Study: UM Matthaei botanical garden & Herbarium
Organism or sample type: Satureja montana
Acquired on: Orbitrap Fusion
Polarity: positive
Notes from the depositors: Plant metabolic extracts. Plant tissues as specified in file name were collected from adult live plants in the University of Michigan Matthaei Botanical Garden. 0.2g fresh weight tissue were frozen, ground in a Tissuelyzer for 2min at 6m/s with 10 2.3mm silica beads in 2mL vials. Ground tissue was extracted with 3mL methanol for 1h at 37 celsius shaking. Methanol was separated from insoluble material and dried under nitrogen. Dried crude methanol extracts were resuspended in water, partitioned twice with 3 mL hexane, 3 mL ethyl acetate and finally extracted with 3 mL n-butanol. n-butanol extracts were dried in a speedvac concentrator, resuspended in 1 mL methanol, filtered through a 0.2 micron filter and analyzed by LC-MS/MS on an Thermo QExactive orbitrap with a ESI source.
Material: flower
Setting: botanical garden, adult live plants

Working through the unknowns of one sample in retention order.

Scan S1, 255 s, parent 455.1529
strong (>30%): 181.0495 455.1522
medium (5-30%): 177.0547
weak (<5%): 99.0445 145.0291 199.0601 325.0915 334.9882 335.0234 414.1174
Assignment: Formula candidates: C21H27O11+ (63% of fragment height). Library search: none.

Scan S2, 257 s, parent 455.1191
strong (>30%): 181.0494 [C9H9O4+]
medium (5-30%): 199.0601 [C9H11O5+] 325.0915 [C15H17O8+]
weak (<5%): 81.0340 109.0287 113.0235 [C5H5O3+] 155.0703 177.0546 343.1024 414.1156
Assignment: Tentatively COc1cc(C(=O)OCC2OC(Oc3coccc3=O)C(O)C(O)C2O)cc(OC)c1O or a related isomer (C20H22O12, [M+H]+). Likely class: Tannins. Confidence 0.50.
Possible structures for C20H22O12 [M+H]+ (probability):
- COc1cc(C(=O)OCC2OC(Oc3coccc3=O)C(O)C(O)C2O)cc(OC)c1O 0.41
- none of these 0.59

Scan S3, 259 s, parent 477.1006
strong (>30%): 477.0997 [C20H22NaO12+ (precursor)]
medium (5-30%): 135.0051 [C5H4NaO3+] 365.0840 [C15H18NaO9+]
weak (<5%): 75.0378 198.9938 297.1125 [C18H17O4+] 335.2577 375.9674 441.9388 462.2555
Assignment: Tentatively COc1cc(C(=O)OCC2OC(Oc3coccc3=O)C(O)C(O)C2O)cc(OC)c1O or a related isomer (C20H22O12, [M+Na]+). Confidence 0.50.
Possible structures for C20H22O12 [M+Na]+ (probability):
- COc1cc(C(=O)OCC2OC(Oc3coccc3=O)C(O)C(O)C2O)cc(OC)c1O 0.41
- none of these 0.59

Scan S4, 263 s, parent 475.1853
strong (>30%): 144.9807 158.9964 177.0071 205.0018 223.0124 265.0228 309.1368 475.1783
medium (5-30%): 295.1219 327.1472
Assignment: Neutral losses: C6H12O6 to 295.1219. Formula candidates: C18H37O10P2+ (92% of fragment height). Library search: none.

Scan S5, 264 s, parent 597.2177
strong (>30%): 167.0701 [C9H11O3+] 181.0495 [C9H9O4+] 233.0805 [C13H13O4+] 263.0909 [C14H15O5+] 417.1537 [C22H25O8+]
medium (5-30%): 127.0388 [C6H7O3+] 187.0753 [C12H11O2+] 251.0922 [C13H15O5+] 387.1437 [C21H23O7+] 399.1452 [C22H23O7+]
Assignment: Tentatively COc1cc(C(=O)C2COC(c3cc(OC)c(OC4OC(CO)C(O)C(O)C4O)c(OC)c3)C2CO)cc(OC)c1O or a related isomer (C28H36O14, [M+H]+). Likely class: Lignan glycosides. Confidence 0.52.

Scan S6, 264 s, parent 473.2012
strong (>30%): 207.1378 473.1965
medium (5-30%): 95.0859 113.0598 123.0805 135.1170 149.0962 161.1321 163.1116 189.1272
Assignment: Neutral losses: C12H20O10 to 149.0962. Formula candidates: C22H33O11+ (97% of fragment height). Top candidate: [M+H]+ of C22H32O11. If C22H33O11+: assigned ions: 207.1378 C13H19O2+, 189.1272 C13H17O+, 163.1116 C11H15O+, 161.1321 C12H17+, 149.0962 C10H13O+, 135.1170 C10H15+, 123.0805 C8H11O+, 113.0598 C6H9O2+, 95.0859 C7H11+. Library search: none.

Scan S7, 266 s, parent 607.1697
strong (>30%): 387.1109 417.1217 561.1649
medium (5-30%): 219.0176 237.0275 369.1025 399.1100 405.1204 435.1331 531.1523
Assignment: Neutral losses: CH2O2 to 561.1649. Formula candidates: C32H28N2NaO9+ (82% of fragment height). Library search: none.

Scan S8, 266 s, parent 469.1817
strong (>30%): 191.0814 [C10H11N2O2+] 307.1286 [C15H19N2O5+] 325.1390 [C15H21N2O6+]
medium (5-30%): 289.1180 [C15H17N2O4+] 290.1020 [C15H16NO5+] 331.1286 [C17H19N2O5+] 397.1388 [C21H21N2O6+] 415.1497 [C21H23N2O7+] 433.1604 [C21H25N2O8+] 451.1712 [C21H27N2O9+]
Assignment: Ion formula probably C21H29N2O10+. Confidence 0.85.

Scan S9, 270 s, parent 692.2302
strong (>30%): 146.0601 [C9H8NO+] 172.0392 [C10H6NO2+] 190.0497 [C10H8NO3+] 334.0920 [C16H16NO7+]
medium (5-30%): 127.0388 [C6H7O3+] 140.0683 [C5H11NNaO2+] 208.0603 [C10H10NO4+] 316.0811 [C16H14NO6+] 335.0207 [C9H12NaO12+] 352.1011
Assignment: Ion C34H39NNaO13+, likely [M+Na]+ of C34H39NO13; structure open. Another ion of the same compound would help confirm this. Confidence 0.77.

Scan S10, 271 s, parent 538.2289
strong (>30%): 279.1009 [C18H15O3+] 311.1272 [C19H19O4+]
medium (5-30%): 137.0596 [C8H9O2+] 161.0593 [C10H9O2+] 175.0750 [C11H11O2+] 187.0750 [C12H11O2+] 251.1063 [C17H15O2+] 323.1280 335.0330
weak (<5%): 334.9974
Assignment: Tentatively Dehydrodiconiferyl alcohol 4-O-beta-D-glucopyranoside, COc1cc(C2Oc3c(OC)cc(C=CCO)cc3C2CO)ccc1OC1OC(CO)C(O)C(O)C1O or a related isomer (C26H32O11, [M+NH4]+). Likely class: 2-arylbenzofuran flavonoids. Confidence 0.63.
Possible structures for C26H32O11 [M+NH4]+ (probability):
- Dehydrodiconiferyl alcohol 4-O-beta-D-glucopyranoside, COc1cc(C2Oc3c(OC)cc(C=CCO)cc3C2CO)ccc1OC1OC(CO)C(O)C(O)C1O 0.63
- COc1cc(C2Oc3c(OC)cc(C=CCOC4OC(CO)C(O)C(O)C4O)cc3C2CO)ccc1O 0.22
- none of these 0.15

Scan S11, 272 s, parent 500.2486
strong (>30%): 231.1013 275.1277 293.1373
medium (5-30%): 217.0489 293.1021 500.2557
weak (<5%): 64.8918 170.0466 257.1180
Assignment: Formula candidates: C24H38NO10+ (91% of fragment height). Top candidate: [M+NH4]+ of C24H34O10. If C24H38NO10+: peaks explained: 293.1373 C16H21O5+, 293.1021 C15H17O6+, 275.1277 C16H19O4+, 231.1013 C14H15O3+, 217.0489 C12H9O4+. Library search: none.

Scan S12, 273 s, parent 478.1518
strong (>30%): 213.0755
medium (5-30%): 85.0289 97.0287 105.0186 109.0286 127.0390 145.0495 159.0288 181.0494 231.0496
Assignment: Low-mass fragments fit 127.0390 C6H7O3+, 109.0286 C6H5O2+, 105.0186 C3H5O4+, 97.0287 C5H5O2+, 85.0289 C4H5O2+. Formula candidates: C26H24NO8+ (98% of fragment height). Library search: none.

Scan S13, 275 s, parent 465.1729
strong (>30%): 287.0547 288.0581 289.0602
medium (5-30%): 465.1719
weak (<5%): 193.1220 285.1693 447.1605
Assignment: The ion is C21H30NaO10+. This scan alone may not settle the call.

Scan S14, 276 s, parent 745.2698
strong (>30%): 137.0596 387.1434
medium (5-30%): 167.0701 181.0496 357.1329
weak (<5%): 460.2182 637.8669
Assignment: Formula candidates: C37H45O16+ (88% of fragment height). Top candidate: [M+H]+ of C37H44O16. If C37H45O16+: main product ions: 387.1434 C21H23O7+, 357.1329 C20H21O6+, 181.0496 C9H9O4+, 167.0701 C9H11O3+, 137.0596 C8H9O2+. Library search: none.

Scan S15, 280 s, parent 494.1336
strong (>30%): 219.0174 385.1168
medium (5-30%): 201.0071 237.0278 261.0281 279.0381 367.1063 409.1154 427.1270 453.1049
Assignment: Formula candidates: C19H30NO10P2+ (97% of fragment height). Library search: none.

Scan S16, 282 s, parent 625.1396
strong (>30%): 287.0547 [C15H11O6+] 463.0867 [C21H19O12+]
medium (5-30%): 625.1394 [C27H29O17+ (precursor)]
weak (<5%): 85.0289 [C4H5O2+] 97.0287 127.0388 141.0183 145.0494 301.0704
Assignment: Tentatively Luteolin 7-glucuronide-3'-glucoside, O=C(O)C1OC(Oc2cc(O)c3c(=O)cc(-c4ccc(O)c(OC5OC(CO)C(O)C(O)C5O)c4)oc3c2)C(O)C(O)C1O or a related isomer (C27H28O17, [M+H]+). Likely class: Flavonoids. Confidence 0.53.
Possible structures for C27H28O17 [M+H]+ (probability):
- Luteolin 7-glucuronide-3'-glucoside, O=C(O)C1OC(Oc2cc(O)c3c(=O)cc(-c4ccc(O)c(OC5OC(CO)C(O)C(O)C5O)c4)oc3c2)C(O)C(O)C1O 0.08
- Luteolin 4'-glucoside 7-galacturonide, O=C(O)C1OC(Oc2cc(O)c3c(=O)cc(-c4ccc(OC5OC(CO)C(O)C(O)C5O)c(O)c4)oc3c2)C(O)C(O)C1O 0.07
- none of these 0.85

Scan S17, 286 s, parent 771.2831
strong (>30%): 609.2304 [C31H38NaO11+] 771.2819 [C37H48NaO16+ (precursor)]
medium (5-30%): 82.9006 335.0122 335.0456 351.1073 [C17H19O8+] 363.1051 [C16H20NaO8+] 412.1498 440.0404 [C12H17NaO16+•] 746.1459
Assignment: Ion C37H48NaO16+, likely [M+Na]+ of C37H48O16; structure open. This scan alone may not settle the call. Confidence 0.85.
Possible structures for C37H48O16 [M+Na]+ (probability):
- COc1cc(C(OC2OC(CO)C(O)C(O)C2O)C(CO)Oc2c(OC)cc(C3Oc4c(OC)cc(CCCO)cc4C3CO)cc2OC)ccc1O (in silico) 0.09
- COc1cc(C(O)C(COC2OC(CO)C(O)C(O)C2O)Oc2c(OC)cc(C3Oc4c(OC)cc(CCCO)cc4C3CO)cc2OC)ccc1O (in silico) 0.03
- none of these 0.88

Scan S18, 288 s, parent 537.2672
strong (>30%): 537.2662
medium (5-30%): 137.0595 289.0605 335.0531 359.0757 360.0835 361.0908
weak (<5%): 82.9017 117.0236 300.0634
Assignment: Ion formula probably C26H42NaO10+. This scan alone may not settle the call.

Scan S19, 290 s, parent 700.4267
strong (>30%): 203.1430 [C14H19O+] 219.1740 [C15H23O+] 221.1532 [C14H21O2+] 421.3096 437.3041 439.3206 449.3042 467.3152 485.3253 647.3785 [C36H55O10+]
Assignment: Likely CC1(C)CCC2(C(=O)OC3OC(CO)C(O)C(O)C3O)CCC3(C)C(=CCC4C5(C)CC(O)C(O)C(C)(CO)C5C(O)CC43C)C2C1O or a close isomer (C36H58O12, [M+NH4]+). Likely class: Prenol lipids. Confidence 0.82.

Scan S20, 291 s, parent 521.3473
strong (>30%): 137.0596 [C8H9O2+]
medium (5-30%): 203.1425 [C14H19O+] 219.1747 [C15H23O+] 221.1535 [C14H21O2+] 247.1693 [C16H23O2+] 379.1528 421.3089 [C29H41O2+] 449.3052 [C30H41O3+] 485.3263 [C30H45O5+] 503.2050
Assignment: Ion formula probably C30H49O7+. Confidence 0.83.

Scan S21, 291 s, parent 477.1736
strong (>30%): 477.1728 [C22H30NaO10+ (precursor)]
medium (5-30%): 87.0445 [C4H7O2+] 97.0287 [C5H5O2+] 115.0391 [C5H7O3+] 116.0425 133.0495 [C5H9O4+] 134.0528 165.0911 [C10H13O2+] 166.0942
weak (<5%): 69.0341 [C4H5O+]
Assignment: Ion formula probably C22H30NaO10+. Confidence 0.51.

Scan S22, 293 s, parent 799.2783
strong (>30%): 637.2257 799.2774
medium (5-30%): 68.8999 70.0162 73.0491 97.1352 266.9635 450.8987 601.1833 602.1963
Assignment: The ion is C38H48NaO17+. This scan alone may not settle the call.

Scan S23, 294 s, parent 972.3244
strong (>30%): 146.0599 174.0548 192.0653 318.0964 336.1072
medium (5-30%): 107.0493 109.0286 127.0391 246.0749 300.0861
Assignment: Low-mass fragments fit 127.0391 C6H7O3+, 109.0286 C6H5O2+, 107.0493 C7H7O+. Formula: undetermined. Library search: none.

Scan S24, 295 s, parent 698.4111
strong (>30%): 187.1481 [C14H19+] 205.1583 [C14H21O+] 407.2942 419.2948 437.3050 453.2982 455.3131 [C29H43O4+] 465.2994 483.3091 501.3196 [C30H45O6+]
Assignment: Tentatively CC1(C)CCC2(C(=O)OC3OC(CO)C(O)C(O)C3O)CCC3(C)C(=CCC4C5(C)CC(O)C(O)C(C)(OC=O)C5CCC43C)C2C1O or a related isomer (C36H56O12, [M+NH4]+). Likely class: Prenol lipids. Confidence 0.51.

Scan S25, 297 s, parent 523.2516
strong (>30%): 523.2505 [C25H40NaO10+ (precursor)]
medium (5-30%): 360.1901 [C19H29NaO5+•] 361.0914 361.1982 [C19H30NaO5+] 505.2402 [C25H38NaO9+]
weak (<5%): 181.0486 185.0414 278.0099 342.1808 [C19H27NaO4+•] 343.1880 [C19H28NaO4+]
Assignment: Ion formula probably C25H40NaO10+. Another ion of the same compound would help confirm this. Confidence 0.51.

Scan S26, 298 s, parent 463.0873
strong (>30%): 287.0547 [C15H11O6+] 301.0704 [C16H13O6+]
medium (5-30%): 463.0874 [C21H19O12+ (precursor)]
weak (<5%): 351.1413
Assignment: Ion formula probably C21H19O12+. Likely class: Flavonoids. Confidence 0.80.
Possible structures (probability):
- Scutellarein-7-glucuronide, O=C(O)C1OC(Oc2cc3oc(-c4ccc(O)cc4)cc(=O)c3c(O)c2O)C(O)C(O)C1O as [M+H]+ 0.15
- O=C(O)C1OC(Oc2cc3c(O)cc(O)cc3[o+]c2-c2ccc(O)c(O)c2)C(O)C(O)C1O as [M]+ 0.08
- none of these 0.77

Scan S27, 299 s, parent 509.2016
strong (>30%): 121.0285 [C7H5O2+]
medium (5-30%): 85.0653 [C5H9O+] 139.0389 [C7H7O3+] 191.1065 [C12H15O2+] 209.1171 [C12H17O3+] 227.1275 [C12H19O4+] 265.0706 [C13H13O6+] 283.0810 [C13H15O7+]
weak (<5%): 85.0289 167.1063
Assignment: Ion C25H33O11+, likely [M+H]+ of C25H32O11; structure open. Likely class: Fatty Acyls. Confidence 0.87.
Possible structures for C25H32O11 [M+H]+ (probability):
- O=C(O)CC1CCC(=O)C1CC=CCCOC1OC(COC(=O)c2ccc(O)cc2)C(O)C(O)C1O (in silico) 0.17
- none of these 0.83

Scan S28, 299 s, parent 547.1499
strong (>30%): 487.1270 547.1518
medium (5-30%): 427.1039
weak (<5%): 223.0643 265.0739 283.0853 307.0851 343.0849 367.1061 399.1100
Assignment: Neutral losses: C2H4O2 to 487.1270. Formula candidates: C24H27N4O9S+ (100% of fragment height). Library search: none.

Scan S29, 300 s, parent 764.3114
strong (>30%): 151.0388 [C8H7O3+] 191.0702 [C11H11O3+] 387.1438 [C21H23O7+]
medium (5-30%): 137.0596 [C8H9O2+] 167.0703 [C9H11O3+] 179.0703 [C10H11O3+] 181.0495 [C9H9O4+] 263.0912 [C14H15O5+] 355.1175 [C20H19O6+] 369.1339 [C21H21O6+]
Assignment: Tentatively COc1cc(C2OC(c3cc(OC)c(OC(CO)C(O)c4ccc(OC5OC(CO)C(O)C(O)C5O)c(OC)c4)c(OC)c3)C3COCC23)ccc1O or a related isomer (C37H46O16, [M+NH4]+). Likely class: Lignan glycosides. Confidence 0.52.

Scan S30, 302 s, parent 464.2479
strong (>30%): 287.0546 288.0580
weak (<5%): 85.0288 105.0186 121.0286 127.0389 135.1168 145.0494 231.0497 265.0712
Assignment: The ion is C21H38NO10+. This scan alone may not settle the call. Much of the strong signal is not assigned to this ion.

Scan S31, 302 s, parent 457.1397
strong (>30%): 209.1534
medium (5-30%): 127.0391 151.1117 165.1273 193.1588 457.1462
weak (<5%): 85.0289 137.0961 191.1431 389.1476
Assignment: Low-mass fragments fit 151.1117 C10H15O+, 127.0391 C6H7O3+. Formula: undetermined. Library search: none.

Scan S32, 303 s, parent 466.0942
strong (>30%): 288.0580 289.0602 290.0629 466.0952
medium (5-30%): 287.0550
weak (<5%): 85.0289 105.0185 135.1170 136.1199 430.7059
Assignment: Neutral losses: C6H8O6 to 290.0629. Formula candidates: C16H24N3O9S2+ (87% of fragment height). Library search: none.

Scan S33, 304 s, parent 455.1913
strong (>30%): 133.0648 [C9H9O+] 191.1429 [C13H19O+]
medium (5-30%): 69.0342 [C4H5O+] 127.0390 [C6H7O3+] 173.1324 [C13H17+] 189.1273 [C13H17O+] 207.1378 [C13H19O2+] 293.1717
weak (<5%): 83.0498 [C5H7O+] 135.0804 [C9H11O+]
Assignment: Ion formula probably C22H31O10+. Confidence 0.51.

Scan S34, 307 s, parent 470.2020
strong (>30%): 145.0495 [C6H9O4+] 215.0700 [C13H11O3+]
medium (5-30%): 85.0289 [C4H5O2+] 97.0288 [C5H5O2+] 127.0390 [C6H7O3+] 163.0599 [C6H11O5+] 187.0753 [C12H11O2+] 255.1012 [C16H15O3+]
weak (<5%): 91.0394 109.0287
Assignment: Ion C22H32NO10+, likely [M+NH4]+ of C22H28O10; structure open. Confidence 0.87.
